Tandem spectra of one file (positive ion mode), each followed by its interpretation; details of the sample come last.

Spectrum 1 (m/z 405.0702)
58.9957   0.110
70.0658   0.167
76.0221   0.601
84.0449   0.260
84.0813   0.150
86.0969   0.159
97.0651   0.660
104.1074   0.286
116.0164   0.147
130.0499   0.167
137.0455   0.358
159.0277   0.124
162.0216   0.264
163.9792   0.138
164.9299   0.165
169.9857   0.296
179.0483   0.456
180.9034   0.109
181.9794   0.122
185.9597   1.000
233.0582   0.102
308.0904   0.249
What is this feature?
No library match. No formula scored well. Fragments with one fitting formula: 130.0499 C5H8NO3+, 104.1074 C5H14NO+, 97.0651 C6H9O+, 86.0969 C5H12N+, 84.0813 C5H10N+, 84.0449 C4H6NO+, 70.0658 C4H8N+. Commonly read as 104.1074 (choline), 86.0969 (leucine or isoleucine immonium), 84.0449 (glutamate or glutamine fragment), though other structures fit. Retention 29 s.

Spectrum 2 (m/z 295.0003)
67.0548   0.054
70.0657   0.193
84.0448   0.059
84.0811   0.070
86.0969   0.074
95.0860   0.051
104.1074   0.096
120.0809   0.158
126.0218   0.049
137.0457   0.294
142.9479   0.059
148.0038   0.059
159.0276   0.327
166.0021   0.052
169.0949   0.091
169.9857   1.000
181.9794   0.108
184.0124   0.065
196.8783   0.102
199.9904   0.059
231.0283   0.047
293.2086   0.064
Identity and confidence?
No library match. No formula scored well. Fragments with one fitting formula: 86.0969 C5H12N+, 84.0811 C5H10N+, 84.0448 C4H6NO+, 70.0657 C4H8N+, 67.0548 C5H7+. Commonly read as 70.0657 (proline immonium), though other structures fit. Retention 30 s.

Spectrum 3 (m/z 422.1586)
76.0221   0.728 (C2H6NS+)
84.0448   0.450 (C4H6NO+)
84.0814   0.121 (C5H10N+)
86.0968   0.147 (C5H12N+)
97.0652   1.000 (C6H9O+)
104.1074   0.295 (C5H14NO+)
116.0165   0.239 (C4H6NOS+)
120.0812   0.139 (C8H10N+)
130.0499   0.320 (C5H8NO3+)
136.0483   0.327
154.0583   0.245
162.0217   0.415
169.9857   0.949
170.9888   0.136
171.9808   0.183 (C4H2N3O3S+)
177.0332   0.249
179.0484   0.896 (C5H11N2O3S+)
180.9042   0.227
181.9790   0.153
201.9339   0.130
233.0585   0.201
308.0906   0.556
What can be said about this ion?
C16H28N3O8S+; most likely C16H27N3O8S as [M+H]+. No structure assigned. Likely class: Carboxylic acids and derivatives. Retention 30 s.
Ranked candidates for C16H27N3O8S [M+H]+: CCC(O)C(CC=O)SCC(NC(=O)CCC(N)C(=O)O)C(=O)NCC(=O)O (in silico): 0.13 | not listed: 0.87

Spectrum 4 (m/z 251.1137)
69.0705   0.063 (C5H9+)
85.0289   0.040 (C4H5O2+)
97.0651   0.043 (C6H9O+)
108.0116   0.049
118.0864   0.194 (C5H12NO2+)
126.0220   0.436
136.0618   1.000
137.0457   0.717 (C5H5N4O+)
162.0772   0.043
251.1141   0.196 (C11H15N4O3+ (precursor))
Best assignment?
Tentative composition C11H15N4O3+. Retention 30 s.
Ranked candidates for C11H14N4O3 [M+H]+: Aristeromycin M, CC1CC(n2cnc3c(=O)[nH]cnc32)C(O)C1O: 0.10 | O=c1[nH]cnc2c1ncn2C1CC(CO)C1CO: 0.03 | not listed: 0.87

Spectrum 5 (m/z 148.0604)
60.0815   0.137 (C3H10N+ loss of C2O4)
84.0449   1.000 (C4H6NO+ loss of CH2O2 + H2O)
84.0812   0.210
85.0482   0.055
87.0445   0.327 (C4H7O2+ loss of CH3NO2)
102.0552   0.141 (C4H8NO2+ loss of CH2O2)
103.0541   0.047
130.0500   0.367 (C5H8NO3+ loss of H2O)
130.0859   0.043
146.1175   0.185
What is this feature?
Likely glutamic acid, NC(CCC(=O)O)C(=O)O (C5H9NO4, [M+H]+). Likely class: Carboxylic acids and derivatives. Retention 31 s.
Ranked candidates for C5H9NO4 [M+H]+: glutamic acid, NC(CCC(=O)O)C(=O)O: 0.89 | not listed: 0.11

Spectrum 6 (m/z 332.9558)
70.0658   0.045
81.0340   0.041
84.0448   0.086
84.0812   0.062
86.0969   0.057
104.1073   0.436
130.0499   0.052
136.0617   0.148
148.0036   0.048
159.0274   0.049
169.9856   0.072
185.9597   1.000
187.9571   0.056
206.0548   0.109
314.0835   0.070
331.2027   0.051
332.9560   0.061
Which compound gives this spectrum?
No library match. No formula scored well. Fragments with one fitting formula: 130.0499 C5H8NO3+, 104.1073 C5H14NO+, 86.0969 C5H12N+, 84.0812 C5H10N+, 84.0448 C4H6NO+. Commonly read as 104.1073 (choline), though other structures fit. Retention 31 s.

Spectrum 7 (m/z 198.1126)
55.0550   0.580 (C4H7+)
57.0706   0.412 (C4H9+)
67.0548   0.682 (C5H7+)
69.0705   0.704 (C5H9+)
70.0657   0.446
71.0498   0.462 (C4H7O+)
74.0970   0.407
79.0548   0.556 (C6H7+)
81.0340   0.417 (C5H5O+)
81.0704   0.827 (C6H9+)
83.0496   0.437 (C5H7O+)
85.0289   0.433 (C4H5O2+)
86.0969   0.832
91.0547   0.446 (C7H7+)
93.0703   0.610 (C7H9+)
95.0607   0.565
95.0859   0.795 (C7H11+)
100.0761   1.000
100.1124   0.655
139.0154   0.783
179.9903   0.504
198.1123   0.733 (C10H16NO3+ (precursor))
What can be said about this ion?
Tentative composition C10H16NO3+. Retention 31 s.

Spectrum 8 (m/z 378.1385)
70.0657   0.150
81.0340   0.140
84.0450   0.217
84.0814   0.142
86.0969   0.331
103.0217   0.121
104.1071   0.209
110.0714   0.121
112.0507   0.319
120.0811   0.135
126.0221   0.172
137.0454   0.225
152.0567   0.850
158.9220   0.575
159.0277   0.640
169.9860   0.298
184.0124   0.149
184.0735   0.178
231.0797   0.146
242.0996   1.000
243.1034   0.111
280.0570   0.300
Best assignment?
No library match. No formula scored well. Fragments with one fitting formula: 120.0811 C8H10N+, 112.0507 C4H6N3O+, 110.0714 C5H8N3+, 104.1071 C5H14NO+, 86.0969 C5H12N+, 84.0814 C5H10N+, 84.0450 C4H6NO+, 81.0340 C5H5O+, 70.0657 C4H8N+. Commonly read as 104.1071 (choline), 84.0450 (glutamate or glutamine fragment), though other structures fit. Retention 31 s.

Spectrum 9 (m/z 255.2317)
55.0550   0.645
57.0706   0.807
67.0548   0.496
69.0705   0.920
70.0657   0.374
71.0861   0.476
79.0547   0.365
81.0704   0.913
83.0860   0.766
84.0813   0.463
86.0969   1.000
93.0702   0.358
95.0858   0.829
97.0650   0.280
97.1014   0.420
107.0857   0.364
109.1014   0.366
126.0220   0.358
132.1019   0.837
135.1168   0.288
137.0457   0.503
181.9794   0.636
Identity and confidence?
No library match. No formula scored well. Fragments with one fitting formula: 109.1014 C8H13+, 97.1014 C7H13+, 97.0650 C6H9O+, 95.0858 C7H11+, 83.0860 C6H11+, 81.0704 C6H9+, 71.0861 C5H11+, 69.0705 C5H9+, 67.0548 C5H7+, 57.0706 C4H9+, 55.0550 C4H7+. Retention 33 s.

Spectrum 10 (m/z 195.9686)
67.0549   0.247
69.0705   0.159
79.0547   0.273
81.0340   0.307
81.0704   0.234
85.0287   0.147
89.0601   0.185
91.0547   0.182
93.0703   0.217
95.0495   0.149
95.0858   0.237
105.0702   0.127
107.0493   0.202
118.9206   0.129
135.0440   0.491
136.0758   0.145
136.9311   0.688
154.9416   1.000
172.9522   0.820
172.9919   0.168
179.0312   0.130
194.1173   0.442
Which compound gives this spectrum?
Reads as metal adduct ion. Retention 33 s.

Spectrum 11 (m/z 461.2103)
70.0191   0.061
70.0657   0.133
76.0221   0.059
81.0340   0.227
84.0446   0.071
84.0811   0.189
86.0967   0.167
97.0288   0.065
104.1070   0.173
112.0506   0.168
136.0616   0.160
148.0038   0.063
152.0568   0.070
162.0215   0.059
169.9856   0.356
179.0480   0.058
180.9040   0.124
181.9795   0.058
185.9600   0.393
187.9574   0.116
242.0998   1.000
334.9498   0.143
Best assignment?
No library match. No formula scored well. Fragments with one fitting formula: 112.0506 C4H6N3O+, 104.1070 C5H14NO+, 97.0288 C5H5O2+, 86.0967 C5H12N+, 84.0811 C5H10N+, 84.0446 C4H6NO+, 81.0340 C5H5O+, 70.0657 C4H8N+. Commonly read as 104.1070 (choline), 86.0967 (leucine or isoleucine immonium), 84.0811 (lysine or pipecolate immonium), though other structures fit. Retention 33 s.

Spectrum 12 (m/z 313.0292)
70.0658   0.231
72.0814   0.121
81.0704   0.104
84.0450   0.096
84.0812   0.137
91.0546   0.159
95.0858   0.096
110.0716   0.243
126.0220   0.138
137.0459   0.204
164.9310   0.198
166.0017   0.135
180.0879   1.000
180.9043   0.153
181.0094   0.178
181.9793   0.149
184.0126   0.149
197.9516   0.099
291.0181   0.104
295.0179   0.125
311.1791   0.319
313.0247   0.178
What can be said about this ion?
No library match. No formula scored well. Fragments with one fitting formula: 110.0716 C5H8N3+, 95.0858 C7H11+, 91.0546 C7H7+, 84.0812 C5H10N+, 84.0450 C4H6NO+, 81.0704 C6H9+, 72.0814 C4H10N+, 70.0658 C4H8N+. Commonly read as 110.0716 (histidine immonium), 91.0546 (benzyl or tropylium), 70.0658 (proline immonium), though other structures fit. Retention 34 s.

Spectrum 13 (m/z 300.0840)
69.0705   0.151 (C5H9+)
70.0658   0.177 (C4H8N+)
81.0704   0.128 (C6H9+)
84.0812   0.265 (C5H10N+)
85.0289   0.221 (C4H5O2+)
95.0860   0.118 (C7H11+)
98.0241   0.114 (C4H4NO2+)
120.0809   0.335 (C8H10N+)
124.0758   0.133 (C7H10NO+)
136.0617   0.474 (C4H10NO4+)
137.0459   0.353
142.0863   0.159 (C7H12NO2+)
153.0407   0.146
166.0725   0.676
181.9793   0.147
186.0900   0.116 (C5H17NO4P+)
202.1074   1.000 (C9H16NO4+ loss of H3PO4)
221.0585   0.292 (C8H14O5P+ loss of CH5NO3)
234.1120   0.157
276.0753   0.187
280.1173   0.232
285.9245   0.137
Which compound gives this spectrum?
Tentatively Phosphopantothenic acid, CC(C)(COP(=O)(O)O)C(O)C(=O)NCCC(=O)O (C9H18NO8P, [M+H]+). Retention 34 s.
Ranked candidates for C9H18NO8P [M+H]+: Phosphopantothenic acid, CC(C)(COP(=O)(O)O)C(O)C(=O)NCCC(=O)O: 0.70 | CC(C)(CO)C(O)C(=O)NCCC(=O)OP(=O)(O)O: 0.04 | not listed: 0.26

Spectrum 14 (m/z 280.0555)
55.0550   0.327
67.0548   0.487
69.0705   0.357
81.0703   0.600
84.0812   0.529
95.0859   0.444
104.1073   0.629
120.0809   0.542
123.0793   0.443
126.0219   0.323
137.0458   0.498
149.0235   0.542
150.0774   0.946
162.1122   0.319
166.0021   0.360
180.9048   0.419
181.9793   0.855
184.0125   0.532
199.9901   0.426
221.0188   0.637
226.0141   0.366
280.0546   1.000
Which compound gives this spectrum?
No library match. No formula scored well. Fragments with one fitting formula: 69.0705 C5H9+, 67.0548 C5H7+, 55.0550 C4H7+. Retention 34 s.

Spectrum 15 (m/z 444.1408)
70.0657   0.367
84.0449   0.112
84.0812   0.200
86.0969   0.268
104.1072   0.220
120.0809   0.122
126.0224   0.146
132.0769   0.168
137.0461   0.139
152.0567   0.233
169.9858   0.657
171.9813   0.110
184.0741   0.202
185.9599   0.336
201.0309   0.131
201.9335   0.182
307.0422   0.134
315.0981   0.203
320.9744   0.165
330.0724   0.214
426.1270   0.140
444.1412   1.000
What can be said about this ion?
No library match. No formula scored well. Fragments with one fitting formula: 137.0461 C5H5N4O+, 120.0809 C8H10N+, 104.1072 C5H14NO+, 86.0969 C5H12N+, 84.0812 C5H10N+, 84.0449 C4H6NO+, 70.0657 C4H8N+. Commonly read as 120.0809 (phenylalanine immonium), 104.1072 (choline), 84.0812 (lysine or pipecolate immonium), though other structures fit. Retention 34 s.

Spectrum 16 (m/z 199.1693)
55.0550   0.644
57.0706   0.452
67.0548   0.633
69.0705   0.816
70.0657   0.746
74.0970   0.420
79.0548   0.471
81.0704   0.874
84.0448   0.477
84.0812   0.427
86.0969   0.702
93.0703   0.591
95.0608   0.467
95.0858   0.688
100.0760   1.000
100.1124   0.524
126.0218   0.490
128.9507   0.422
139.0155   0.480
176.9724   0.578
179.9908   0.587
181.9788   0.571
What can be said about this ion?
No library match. No formula scored well. Fragments with one fitting formula: 95.0858 C7H11+, 81.0704 C6H9+, 69.0705 C5H9+, 67.0548 C5H7+, 57.0706 C4H9+, 55.0550 C4H7+. Retention 34 s.

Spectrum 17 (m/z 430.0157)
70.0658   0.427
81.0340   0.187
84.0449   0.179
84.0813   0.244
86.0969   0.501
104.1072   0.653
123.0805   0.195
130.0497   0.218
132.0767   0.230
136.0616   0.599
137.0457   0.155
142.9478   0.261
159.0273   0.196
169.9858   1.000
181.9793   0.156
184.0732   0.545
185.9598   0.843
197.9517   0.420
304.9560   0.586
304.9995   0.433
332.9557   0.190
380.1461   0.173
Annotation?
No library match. No formula scored well. Fragments with one fitting formula: 130.0497 C5H8NO3+, 123.0805 C8H11O+, 104.1072 C5H14NO+, 86.0969 C5H12N+, 84.0813 C5H10N+, 84.0449 C4H6NO+, 81.0340 C5H5O+, 70.0658 C4H8N+. Commonly read as 104.1072 (choline), 84.0813 (lysine or pipecolate immonium), 84.0449 (glutamate or glutamine fragment), though other structures fit. Retention 34 s.

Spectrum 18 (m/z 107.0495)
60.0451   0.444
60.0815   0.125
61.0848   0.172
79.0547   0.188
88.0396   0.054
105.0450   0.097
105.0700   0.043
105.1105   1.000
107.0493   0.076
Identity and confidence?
Tentative composition C7H7O+. May be an in-source fragment. Some main peaks are unassigned, so the spectrum may be mixed. Retention 35 s.

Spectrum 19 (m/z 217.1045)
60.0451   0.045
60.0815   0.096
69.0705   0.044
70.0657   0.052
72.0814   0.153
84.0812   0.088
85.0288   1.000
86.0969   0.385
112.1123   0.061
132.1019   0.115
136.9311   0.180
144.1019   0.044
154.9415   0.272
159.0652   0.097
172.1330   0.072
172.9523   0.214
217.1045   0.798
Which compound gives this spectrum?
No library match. No formula scored well. Fragments with one fitting formula: 112.1123 C7H14N+, 86.0969 C5H12N+, 84.0812 C5H10N+. Commonly read as 86.0969 (leucine or isoleucine immonium), though other structures fit. Retention 35 s.

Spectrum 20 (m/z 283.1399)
55.0550   0.057 (C4H7+)
57.0706   0.071 (C4H9+)
67.0549   0.052 (C5H7+)
69.0705   0.159 (C5H9+)
71.0861   0.046 (C5H11+)
81.0704   0.065 (C6H9+)
83.0860   0.060 (C6H11+)
84.0449   0.040 (C4H6NO+)
95.0859   0.065 (C7H11+)
97.0651   0.050 (C6H9O+)
97.1016   0.041 (C7H13+)
120.9662   0.051
126.0220   0.053
129.0910   0.058 (C7H13O2+)
137.0458   1.000 (C5H5N4O+)
138.0496   0.042
150.0774   0.219 (C5H12NO4+)
152.0567   0.090
153.0407   0.149 (C5H5N4O2+)
265.0075   0.060
283.1402   0.199 (C12H19N4O4+ (precursor))
Annotation?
Tentative composition C12H19N4O4+. The call may need more than this one scan. Retention 35 s.

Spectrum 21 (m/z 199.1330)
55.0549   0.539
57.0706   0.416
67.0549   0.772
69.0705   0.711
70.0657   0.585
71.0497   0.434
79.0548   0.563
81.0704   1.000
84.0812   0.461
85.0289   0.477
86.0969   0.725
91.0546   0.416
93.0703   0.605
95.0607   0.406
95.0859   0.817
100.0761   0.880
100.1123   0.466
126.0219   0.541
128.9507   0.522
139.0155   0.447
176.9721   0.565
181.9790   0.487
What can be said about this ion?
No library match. No formula scored well. Fragments with one fitting formula: 95.0859 C7H11+, 93.0703 C7H9+, 85.0289 C4H5O2+, 81.0704 C6H9+, 79.0548 C6H7+, 71.0497 C4H7O+, 69.0705 C5H9+, 67.0549 C5H7+, 57.0706 C4H9+, 55.0549 C4H7+. Retention 36 s.

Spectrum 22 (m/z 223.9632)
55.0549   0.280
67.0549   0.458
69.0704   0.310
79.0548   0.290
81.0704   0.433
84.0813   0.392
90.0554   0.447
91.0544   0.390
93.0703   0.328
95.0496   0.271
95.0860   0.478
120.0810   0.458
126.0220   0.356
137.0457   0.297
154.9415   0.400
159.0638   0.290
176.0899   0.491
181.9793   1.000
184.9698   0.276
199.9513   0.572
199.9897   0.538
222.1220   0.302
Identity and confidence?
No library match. No formula scored well. Retention 36 s.

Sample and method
Organism or sample type: Mus musculus
Instrument: Q Exactive
Study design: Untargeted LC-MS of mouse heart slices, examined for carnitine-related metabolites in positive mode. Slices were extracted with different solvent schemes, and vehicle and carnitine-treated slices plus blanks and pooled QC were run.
Sample: method: C8 column, positive mode, Q Exactive; treatment: carnitine; material: heart slices; extract: methanol-water (1:1); latitude and longitude as deposited: 35.19 N, 97.44 W
Dataset: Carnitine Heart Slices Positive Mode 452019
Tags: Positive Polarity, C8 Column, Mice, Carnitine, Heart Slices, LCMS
